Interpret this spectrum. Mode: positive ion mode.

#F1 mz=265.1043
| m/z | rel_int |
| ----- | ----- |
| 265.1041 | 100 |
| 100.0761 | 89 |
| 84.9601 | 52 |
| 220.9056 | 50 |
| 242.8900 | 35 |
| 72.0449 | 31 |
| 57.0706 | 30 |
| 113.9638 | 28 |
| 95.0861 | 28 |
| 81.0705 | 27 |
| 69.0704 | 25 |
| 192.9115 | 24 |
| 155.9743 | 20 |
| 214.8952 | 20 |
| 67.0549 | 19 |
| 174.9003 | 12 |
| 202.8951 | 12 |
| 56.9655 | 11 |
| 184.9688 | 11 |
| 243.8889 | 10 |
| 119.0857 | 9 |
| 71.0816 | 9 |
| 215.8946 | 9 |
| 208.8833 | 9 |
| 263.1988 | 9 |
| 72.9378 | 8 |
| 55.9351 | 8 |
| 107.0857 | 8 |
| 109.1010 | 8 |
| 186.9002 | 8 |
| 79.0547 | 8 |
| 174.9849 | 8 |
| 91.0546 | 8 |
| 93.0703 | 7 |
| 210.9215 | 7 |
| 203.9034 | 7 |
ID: Best ion formula, uncertain: C12H18NaO5+. This scan alone may not settle the call. Some main peaks are unassigned, so the spectrum may be mixed. tR 6.4 min.

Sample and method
Mass spectrometer: Q Exactive Plus
Method: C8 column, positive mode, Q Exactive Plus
Run type: pooled QC
Study: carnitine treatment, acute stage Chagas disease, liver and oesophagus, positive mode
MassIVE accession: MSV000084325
